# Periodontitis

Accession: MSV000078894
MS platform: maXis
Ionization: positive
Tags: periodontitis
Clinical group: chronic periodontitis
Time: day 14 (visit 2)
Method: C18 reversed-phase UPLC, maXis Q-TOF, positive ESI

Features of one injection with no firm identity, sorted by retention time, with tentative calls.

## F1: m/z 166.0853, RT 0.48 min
[120.081:100][C8H10N+ (CH2O2 lost)]  [103.052:31]  [121.083:14]  [119.075:7]  [119.049:7][C8H7O+ (CH5NO lost)]  [166.086:7][C9H12NO2+ precursor]  [149.058:6]  [131.046:6]  [50.977:5]  [94.043:5]  [147.966:5]  [109.072:4]  [104.059:3]
Assignment: Tentative composition C9H12NO2+. This scan alone may not settle the call.
Possible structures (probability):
Cinnamic acid, O=C(O)C=Cc1ccccc1 as [M+NH4]+ (0.12)
Phenylalanine, NC(Cc1ccccc1)C(=O)O as [M+H]+ (0.04)
none of these (0.84)

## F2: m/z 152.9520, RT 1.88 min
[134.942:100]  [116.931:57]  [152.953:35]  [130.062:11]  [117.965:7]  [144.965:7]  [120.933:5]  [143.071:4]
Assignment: Reads as inorganic or metal-containing ion.

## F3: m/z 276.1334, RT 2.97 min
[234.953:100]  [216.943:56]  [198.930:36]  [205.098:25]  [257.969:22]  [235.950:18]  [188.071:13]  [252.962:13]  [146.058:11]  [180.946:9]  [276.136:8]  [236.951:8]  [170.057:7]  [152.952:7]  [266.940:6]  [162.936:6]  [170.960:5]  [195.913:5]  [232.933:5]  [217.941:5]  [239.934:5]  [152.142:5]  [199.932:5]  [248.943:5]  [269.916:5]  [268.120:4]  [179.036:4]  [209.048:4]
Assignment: Reads as inorganic or metal-containing ion.

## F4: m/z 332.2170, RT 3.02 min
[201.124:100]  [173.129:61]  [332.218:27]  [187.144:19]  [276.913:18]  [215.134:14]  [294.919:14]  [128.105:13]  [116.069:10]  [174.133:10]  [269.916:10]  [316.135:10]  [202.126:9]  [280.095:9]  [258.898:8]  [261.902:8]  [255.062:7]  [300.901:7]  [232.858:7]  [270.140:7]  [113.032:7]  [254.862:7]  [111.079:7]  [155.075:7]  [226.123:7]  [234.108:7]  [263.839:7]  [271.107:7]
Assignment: Formula candidates: C15H30N3O5+ (score 0.09, explains 39%).

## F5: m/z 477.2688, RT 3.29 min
[136.075:100][C8H10NO+]  [279.134:48][C14H19N2O4+ (C10H18N2O2 lost)]  [171.149:46][C9H19N2O+]  [116.069:36]  [362.204:24][C19H28N3O4+ (C5H9NO2 lost)]  [477.273:22][C24H37N4O6+ precursor]  [199.145:18][C10H19N2O2+]  [363.209:13][C23H27N2O2+ (CH10N2O4 lost)]  [110.067:13]  [137.079:12]  [280.136:11]  [427.852:10]  [149.046:10]  [172.154:10]  [129.100:9]  [117.074:9]  [122.072:8][C6H8N3+]  [420.154:8]  [223.065:8]  [396.131:8]  [442.854:7]  [207.067:7]  [143.154:7][C8H19N2+]  [216.076:7][C11H10N3O2+]  [114.052:7]  [195.079:6]  [414.853:6]  [261.136:6]
Assignment: Tentative composition C24H37N4O6+.

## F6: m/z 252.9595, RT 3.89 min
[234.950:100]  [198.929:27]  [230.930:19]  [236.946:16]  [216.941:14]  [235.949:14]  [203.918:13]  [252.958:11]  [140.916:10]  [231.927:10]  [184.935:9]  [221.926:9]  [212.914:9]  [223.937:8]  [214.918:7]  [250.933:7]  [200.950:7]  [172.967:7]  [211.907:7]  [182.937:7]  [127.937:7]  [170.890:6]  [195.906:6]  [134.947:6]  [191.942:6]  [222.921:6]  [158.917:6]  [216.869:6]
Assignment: Mass differences fit H2O to 234.950, 3 H2O to 198.929.

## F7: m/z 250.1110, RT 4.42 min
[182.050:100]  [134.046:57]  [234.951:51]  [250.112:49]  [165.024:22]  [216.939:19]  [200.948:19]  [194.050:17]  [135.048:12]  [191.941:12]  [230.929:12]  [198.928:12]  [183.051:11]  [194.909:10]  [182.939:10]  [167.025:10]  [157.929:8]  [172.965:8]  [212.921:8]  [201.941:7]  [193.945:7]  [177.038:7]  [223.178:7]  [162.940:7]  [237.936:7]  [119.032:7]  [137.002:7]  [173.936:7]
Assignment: Mass differences fit C4H8 to 194.050, C5H8 to 182.050.

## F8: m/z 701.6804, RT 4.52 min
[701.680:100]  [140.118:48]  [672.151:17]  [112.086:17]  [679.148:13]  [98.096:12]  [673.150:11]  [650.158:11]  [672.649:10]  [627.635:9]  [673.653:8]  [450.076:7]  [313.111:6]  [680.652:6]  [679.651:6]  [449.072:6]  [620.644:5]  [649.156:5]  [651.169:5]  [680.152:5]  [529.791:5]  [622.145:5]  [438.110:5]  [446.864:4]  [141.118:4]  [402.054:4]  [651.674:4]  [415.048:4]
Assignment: Mass differences fit C2H4 to 673.653.

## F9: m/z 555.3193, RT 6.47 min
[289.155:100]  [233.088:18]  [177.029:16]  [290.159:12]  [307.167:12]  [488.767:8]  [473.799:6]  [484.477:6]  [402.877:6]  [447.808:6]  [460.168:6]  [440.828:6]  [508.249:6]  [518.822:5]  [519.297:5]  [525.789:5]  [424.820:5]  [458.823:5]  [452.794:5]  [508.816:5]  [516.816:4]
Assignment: [2M+Na]+ of C12H27O4P; a weak lead is Triisobutyl phosphate, CC(C)COP(=O)(OCC(C)C)OCC(C)C or something close to it. Another ion of the same compound would help confirm this.

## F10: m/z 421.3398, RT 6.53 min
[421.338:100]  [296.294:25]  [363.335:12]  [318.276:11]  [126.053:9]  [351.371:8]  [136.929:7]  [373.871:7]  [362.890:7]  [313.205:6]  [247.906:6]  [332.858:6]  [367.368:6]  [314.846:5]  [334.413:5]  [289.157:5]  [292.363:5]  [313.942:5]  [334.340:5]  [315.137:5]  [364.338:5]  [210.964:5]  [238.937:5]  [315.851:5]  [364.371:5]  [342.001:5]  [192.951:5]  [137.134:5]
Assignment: Tentative composition C23H46N2NaO3+. Another ion of the same compound would help confirm this.

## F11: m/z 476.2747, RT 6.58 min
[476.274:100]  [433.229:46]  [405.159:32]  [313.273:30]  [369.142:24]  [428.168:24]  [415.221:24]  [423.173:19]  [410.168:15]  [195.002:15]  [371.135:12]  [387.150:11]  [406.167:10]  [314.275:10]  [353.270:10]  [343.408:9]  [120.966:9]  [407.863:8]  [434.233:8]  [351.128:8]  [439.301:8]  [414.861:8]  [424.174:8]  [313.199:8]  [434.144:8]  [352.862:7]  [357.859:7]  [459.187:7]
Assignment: Tentatively the lipid LPE 16:0 (C21H44NO7P, [M+Na]+).

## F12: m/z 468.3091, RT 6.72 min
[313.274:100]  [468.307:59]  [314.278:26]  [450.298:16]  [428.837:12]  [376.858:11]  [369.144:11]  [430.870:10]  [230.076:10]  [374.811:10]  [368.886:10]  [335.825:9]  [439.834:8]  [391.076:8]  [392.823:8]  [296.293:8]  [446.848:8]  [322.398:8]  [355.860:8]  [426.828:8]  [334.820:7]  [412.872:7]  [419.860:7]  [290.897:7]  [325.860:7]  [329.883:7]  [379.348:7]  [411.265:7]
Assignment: Formula candidates: C24H42N3O6+ (score 0.17, explains 36%). Mass differences fit H2O to 450.298.

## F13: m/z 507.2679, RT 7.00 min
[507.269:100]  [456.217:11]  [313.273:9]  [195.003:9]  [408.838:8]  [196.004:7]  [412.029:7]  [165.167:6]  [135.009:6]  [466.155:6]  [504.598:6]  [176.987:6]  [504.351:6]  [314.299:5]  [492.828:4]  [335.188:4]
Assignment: Tentative composition C22H45NaO9P+. The call may need more than this one scan.

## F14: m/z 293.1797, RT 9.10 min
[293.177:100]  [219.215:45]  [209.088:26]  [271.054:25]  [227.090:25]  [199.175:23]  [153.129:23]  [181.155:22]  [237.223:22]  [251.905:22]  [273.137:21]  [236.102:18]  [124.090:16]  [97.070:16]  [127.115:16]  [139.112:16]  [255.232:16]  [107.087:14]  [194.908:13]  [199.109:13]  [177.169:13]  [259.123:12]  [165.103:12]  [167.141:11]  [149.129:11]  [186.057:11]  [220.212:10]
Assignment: No annotation.

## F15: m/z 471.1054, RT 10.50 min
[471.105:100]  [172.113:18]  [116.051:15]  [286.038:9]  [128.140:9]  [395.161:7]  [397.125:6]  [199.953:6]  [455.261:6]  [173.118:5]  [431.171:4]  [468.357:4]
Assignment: Formula candidates: C19H23N2O10S+ (score 0.10, explains 60%).

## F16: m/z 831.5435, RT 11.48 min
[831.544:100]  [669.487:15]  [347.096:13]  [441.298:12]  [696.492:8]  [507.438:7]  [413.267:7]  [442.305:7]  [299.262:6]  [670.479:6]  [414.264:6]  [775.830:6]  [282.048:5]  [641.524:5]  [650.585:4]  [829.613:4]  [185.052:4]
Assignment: Mass differences fit C6H10O5 to 669.487, C12H20O10 to 507.438.

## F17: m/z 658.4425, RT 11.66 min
[495.440:100]  [658.443:82][C33H66NNaO8P+ precursor]  [164.008:69][C2H8NNaO4P+]  [120.966:39]  [496.443:26]  [517.422:22][C31H58NaO4+ (C2H8NO4P lost)]  [109.104:16]  [387.189:14][C17H33NaO6P+]  [211.206:12][C14H27O+]  [137.131:10]  [518.431:10][C29H61NO4P+ (C4H5NaO4 lost)]  [123.114:10]  [442.801:9]  [359.159:8]  [655.456:8]  [464.792:8]  [497.442:8]  [615.406:8][C31H61NaO8P+ (C2H5N lost)]  [313.267:7]  [642.569:7]  [593.487:7]  [591.499:7]  [139.157:7]  [185.139:7]  [202.994:7]  [322.324:7]  [471.108:7]  [564.821:7]
Assignment: Ion C33H66NNaO8P+, likely [M+Na]+ of C33H66NO8P; structure open.

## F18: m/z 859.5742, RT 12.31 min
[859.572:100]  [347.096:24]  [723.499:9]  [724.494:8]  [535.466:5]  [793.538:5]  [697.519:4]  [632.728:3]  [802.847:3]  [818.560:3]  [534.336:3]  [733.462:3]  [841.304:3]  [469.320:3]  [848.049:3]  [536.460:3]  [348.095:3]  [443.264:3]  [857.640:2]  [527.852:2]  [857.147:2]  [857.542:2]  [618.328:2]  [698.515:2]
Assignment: Mass differences fit C6H10O5 to 697.519, C12H20O10 to 535.466.
